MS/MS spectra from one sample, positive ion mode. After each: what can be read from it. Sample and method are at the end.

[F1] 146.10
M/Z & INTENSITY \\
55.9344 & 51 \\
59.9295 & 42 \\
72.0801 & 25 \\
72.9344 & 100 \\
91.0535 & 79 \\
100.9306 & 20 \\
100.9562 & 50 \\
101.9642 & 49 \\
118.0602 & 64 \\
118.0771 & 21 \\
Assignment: Reads as inorganic or metal-containing ion. This scan alone may not settle the call. Confidence 0.78. tR 6.4 min.

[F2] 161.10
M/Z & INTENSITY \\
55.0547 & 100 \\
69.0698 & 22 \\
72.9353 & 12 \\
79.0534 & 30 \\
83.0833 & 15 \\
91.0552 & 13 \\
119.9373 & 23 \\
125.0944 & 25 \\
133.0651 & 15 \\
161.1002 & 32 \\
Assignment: Reads as inorganic or metal-containing ion. This scan alone may not settle the call. Confidence 0.78. tR 6.4 min.

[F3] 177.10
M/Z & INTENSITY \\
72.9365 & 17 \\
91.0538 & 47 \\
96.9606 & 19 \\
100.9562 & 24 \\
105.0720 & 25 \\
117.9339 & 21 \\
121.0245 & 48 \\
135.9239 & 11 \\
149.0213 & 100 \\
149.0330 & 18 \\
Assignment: Reads as inorganic or metal-containing ion. This scan alone may not settle the call. Confidence 0.78. tR 6.4 min.

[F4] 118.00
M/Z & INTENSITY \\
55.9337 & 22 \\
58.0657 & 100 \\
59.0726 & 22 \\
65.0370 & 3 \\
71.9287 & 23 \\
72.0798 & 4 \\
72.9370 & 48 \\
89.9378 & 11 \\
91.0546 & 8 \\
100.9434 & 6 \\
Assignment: Reads as inorganic or metal-containing ion. Confidence 0.80. tR 6.4 min.

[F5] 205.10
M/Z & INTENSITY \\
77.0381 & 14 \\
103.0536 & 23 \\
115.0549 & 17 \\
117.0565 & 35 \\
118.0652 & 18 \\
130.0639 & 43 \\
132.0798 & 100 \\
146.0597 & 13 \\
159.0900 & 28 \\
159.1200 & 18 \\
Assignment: No annotation. tR 6.4 min.

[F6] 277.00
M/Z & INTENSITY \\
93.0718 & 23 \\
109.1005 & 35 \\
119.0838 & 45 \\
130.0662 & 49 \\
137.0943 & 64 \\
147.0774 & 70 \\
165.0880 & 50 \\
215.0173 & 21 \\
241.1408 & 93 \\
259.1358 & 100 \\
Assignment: Reads as inorganic or metal-containing ion. This scan alone may not settle the call. Confidence 0.78. tR 6.4 min.

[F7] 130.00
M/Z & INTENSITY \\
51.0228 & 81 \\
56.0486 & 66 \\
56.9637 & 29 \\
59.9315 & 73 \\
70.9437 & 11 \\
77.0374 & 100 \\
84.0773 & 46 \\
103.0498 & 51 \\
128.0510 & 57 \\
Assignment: Reads as inorganic or metal-containing ion. This scan alone may not settle the call. Confidence 0.78. tR 6.4 min.

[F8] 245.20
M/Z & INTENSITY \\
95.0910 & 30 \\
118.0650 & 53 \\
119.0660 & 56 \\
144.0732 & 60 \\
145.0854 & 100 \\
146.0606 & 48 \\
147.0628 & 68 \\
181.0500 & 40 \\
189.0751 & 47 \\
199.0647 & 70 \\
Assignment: Reads as inorganic or metal-containing ion. This scan alone may not settle the call. Confidence 0.78. tR 6.4 min.

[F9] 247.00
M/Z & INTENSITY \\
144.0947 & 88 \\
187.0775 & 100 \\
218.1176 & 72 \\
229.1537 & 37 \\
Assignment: Reads as inorganic or metal-containing ion. This scan alone may not settle the call. Confidence 0.78. tR 6.4 min.

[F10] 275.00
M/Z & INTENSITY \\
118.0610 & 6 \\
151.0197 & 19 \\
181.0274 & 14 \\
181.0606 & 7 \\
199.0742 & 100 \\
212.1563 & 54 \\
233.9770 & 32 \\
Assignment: Reads as inorganic or metal-containing ion. This scan alone may not settle the call. Confidence 0.78. tR 6.4 min.

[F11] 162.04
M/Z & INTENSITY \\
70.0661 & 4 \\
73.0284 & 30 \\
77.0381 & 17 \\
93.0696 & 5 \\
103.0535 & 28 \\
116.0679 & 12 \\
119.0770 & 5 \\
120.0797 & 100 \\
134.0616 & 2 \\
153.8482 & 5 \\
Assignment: Fragments with one fitting formula: 73.0284 C3H5O2+. tR 6.4 min.

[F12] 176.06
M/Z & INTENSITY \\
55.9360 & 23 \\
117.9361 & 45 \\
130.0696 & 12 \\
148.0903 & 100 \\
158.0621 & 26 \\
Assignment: Reads as inorganic or metal-containing ion. This scan alone may not settle the call. Confidence 0.78. tR 6.4 min.

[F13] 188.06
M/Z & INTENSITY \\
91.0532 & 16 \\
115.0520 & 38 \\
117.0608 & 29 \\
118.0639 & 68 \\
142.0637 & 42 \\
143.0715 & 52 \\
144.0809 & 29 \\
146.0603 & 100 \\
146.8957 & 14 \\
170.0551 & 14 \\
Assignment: Reads as inorganic or metal-containing ion. This scan alone may not settle the call. Confidence 0.78. tR 6.4 min.

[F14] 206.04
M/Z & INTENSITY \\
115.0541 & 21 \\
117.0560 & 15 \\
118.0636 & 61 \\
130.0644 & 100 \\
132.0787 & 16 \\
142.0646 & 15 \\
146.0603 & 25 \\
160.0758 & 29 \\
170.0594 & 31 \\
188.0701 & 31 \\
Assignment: Fragments with one fitting formula: 115.0541 C9H7+. tR 6.4 min.

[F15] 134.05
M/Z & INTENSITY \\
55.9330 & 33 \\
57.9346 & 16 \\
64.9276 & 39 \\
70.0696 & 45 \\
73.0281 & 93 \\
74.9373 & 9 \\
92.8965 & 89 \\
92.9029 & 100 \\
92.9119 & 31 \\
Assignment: Reads as inorganic or metal-containing ion. This scan alone may not settle the call. Confidence 0.78. tR 6.4 min.

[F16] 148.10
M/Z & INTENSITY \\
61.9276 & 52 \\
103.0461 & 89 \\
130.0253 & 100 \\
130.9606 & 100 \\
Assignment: Reads as inorganic or metal-containing ion. This scan alone may not settle the call. Confidence 0.78. tR 6.4 min.

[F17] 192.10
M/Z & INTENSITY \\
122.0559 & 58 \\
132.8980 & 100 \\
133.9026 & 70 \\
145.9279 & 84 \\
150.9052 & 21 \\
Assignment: Reads as inorganic or metal-containing ion. This scan alone may not settle the call. Confidence 0.78. tR 6.4 min.

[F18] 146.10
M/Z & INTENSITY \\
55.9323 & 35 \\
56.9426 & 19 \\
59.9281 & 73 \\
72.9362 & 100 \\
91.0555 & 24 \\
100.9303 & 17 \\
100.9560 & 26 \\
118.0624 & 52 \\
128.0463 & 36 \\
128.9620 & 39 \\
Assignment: Reads as inorganic or metal-containing ion. This scan alone may not settle the call. Confidence 0.78. tR 6.4 min.

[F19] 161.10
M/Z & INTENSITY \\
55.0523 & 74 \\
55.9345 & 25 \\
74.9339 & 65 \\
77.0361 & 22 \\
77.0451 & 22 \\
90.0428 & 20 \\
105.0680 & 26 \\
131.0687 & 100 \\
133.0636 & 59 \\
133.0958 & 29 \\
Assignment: Reads as inorganic or metal-containing ion. This scan alone may not settle the call. Confidence 0.78. tR 6.4 min.

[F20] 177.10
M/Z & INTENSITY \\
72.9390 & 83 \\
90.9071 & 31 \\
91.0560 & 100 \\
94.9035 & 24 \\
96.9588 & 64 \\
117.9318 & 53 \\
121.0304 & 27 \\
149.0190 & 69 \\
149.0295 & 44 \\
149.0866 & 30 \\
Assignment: Reads as inorganic or metal-containing ion. This scan alone may not settle the call. Confidence 0.78. tR 6.4 min.

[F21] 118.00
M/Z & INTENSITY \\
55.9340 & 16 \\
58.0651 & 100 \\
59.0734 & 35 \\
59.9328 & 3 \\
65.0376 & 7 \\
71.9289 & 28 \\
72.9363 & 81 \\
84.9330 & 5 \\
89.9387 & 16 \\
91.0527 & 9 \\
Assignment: Reads as inorganic or metal-containing ion. Confidence 0.80. tR 6.4 min.

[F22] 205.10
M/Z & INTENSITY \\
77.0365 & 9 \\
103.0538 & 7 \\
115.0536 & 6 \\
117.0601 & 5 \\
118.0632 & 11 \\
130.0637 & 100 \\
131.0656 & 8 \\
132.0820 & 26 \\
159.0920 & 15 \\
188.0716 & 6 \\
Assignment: Fragments with one fitting formula: 103.0538 C8H7+. The spectrum may be mixed. tR 6.4 min.

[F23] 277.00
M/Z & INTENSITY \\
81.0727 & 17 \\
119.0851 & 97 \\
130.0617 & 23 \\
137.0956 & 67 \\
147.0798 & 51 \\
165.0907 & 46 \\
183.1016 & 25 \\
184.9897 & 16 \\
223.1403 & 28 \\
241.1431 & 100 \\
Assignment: Reads as inorganic or metal-containing ion. This scan alone may not settle the call. Confidence 0.78. tR 6.4 min.

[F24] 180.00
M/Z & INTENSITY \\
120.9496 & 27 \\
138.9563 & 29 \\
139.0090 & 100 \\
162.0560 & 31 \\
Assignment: Reads as inorganic or metal-containing ion. This scan alone may not settle the call. Confidence 0.78. tR 6.4 min.

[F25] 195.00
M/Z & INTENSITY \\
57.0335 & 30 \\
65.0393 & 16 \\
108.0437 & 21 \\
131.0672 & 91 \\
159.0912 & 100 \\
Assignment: Unassigned. tR 6.4 min.

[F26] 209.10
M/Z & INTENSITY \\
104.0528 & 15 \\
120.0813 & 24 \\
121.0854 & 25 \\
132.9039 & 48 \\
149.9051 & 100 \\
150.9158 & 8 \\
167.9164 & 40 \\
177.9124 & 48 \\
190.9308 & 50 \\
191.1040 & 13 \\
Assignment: Reads as inorganic or metal-containing ion. Confidence 0.80. The spectrum may be mixed. tR 6.4 min.

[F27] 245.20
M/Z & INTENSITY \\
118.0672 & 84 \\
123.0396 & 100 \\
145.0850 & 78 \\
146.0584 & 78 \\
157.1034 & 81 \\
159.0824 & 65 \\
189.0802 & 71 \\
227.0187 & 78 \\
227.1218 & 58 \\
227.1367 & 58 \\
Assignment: Reads as inorganic or metal-containing ion. This scan alone may not settle the call. Confidence 0.78. tR 6.4 min.

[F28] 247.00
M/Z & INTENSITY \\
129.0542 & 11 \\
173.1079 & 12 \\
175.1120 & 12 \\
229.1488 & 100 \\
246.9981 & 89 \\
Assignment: Reads as inorganic or metal-containing ion. This scan alone may not settle the call. Confidence 0.78. tR 6.4 min.

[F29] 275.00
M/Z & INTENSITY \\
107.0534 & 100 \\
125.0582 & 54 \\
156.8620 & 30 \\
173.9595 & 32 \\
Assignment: Reads as inorganic or metal-containing ion. This scan alone may not settle the call. Confidence 0.78. tR 6.4 min.

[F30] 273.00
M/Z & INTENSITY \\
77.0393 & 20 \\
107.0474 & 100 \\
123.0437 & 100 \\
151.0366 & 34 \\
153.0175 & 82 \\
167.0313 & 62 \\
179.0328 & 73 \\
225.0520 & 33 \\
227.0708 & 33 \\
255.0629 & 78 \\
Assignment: Not annotated. tR 6.4 min.

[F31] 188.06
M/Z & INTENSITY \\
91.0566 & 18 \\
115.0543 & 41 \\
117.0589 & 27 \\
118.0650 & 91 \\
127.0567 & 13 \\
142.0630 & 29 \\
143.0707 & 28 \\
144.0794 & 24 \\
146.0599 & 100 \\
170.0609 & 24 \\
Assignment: Reads as inorganic or metal-containing ion. This scan alone may not settle the call. Confidence 0.78. tR 6.4 min.

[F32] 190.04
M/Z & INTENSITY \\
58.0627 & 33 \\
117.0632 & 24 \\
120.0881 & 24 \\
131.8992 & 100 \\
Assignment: Reads as inorganic or metal-containing ion. This scan alone may not settle the call. Confidence 0.78. tR 6.4 min.

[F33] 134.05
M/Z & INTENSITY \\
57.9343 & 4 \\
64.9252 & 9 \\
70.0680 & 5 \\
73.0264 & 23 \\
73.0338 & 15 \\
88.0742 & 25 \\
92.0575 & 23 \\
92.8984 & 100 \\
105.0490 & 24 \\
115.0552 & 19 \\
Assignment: Reads as inorganic or metal-containing ion. This scan alone may not settle the call. Confidence 0.78. tR 6.4 min.

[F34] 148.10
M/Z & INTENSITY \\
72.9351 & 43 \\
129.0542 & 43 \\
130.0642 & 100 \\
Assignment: Reads as inorganic or metal-containing ion. This scan alone may not settle the call. Confidence 0.78. tR 6.4 min.

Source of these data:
Source: Mus musculus
MS platform: ABI Sciex 5600 TripleTOF
Study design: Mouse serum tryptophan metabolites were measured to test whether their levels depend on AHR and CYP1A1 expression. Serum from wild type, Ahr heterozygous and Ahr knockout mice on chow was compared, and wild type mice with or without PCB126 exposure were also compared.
Treatment: none (chow diet)
Material: serum
Genotype: wild type
This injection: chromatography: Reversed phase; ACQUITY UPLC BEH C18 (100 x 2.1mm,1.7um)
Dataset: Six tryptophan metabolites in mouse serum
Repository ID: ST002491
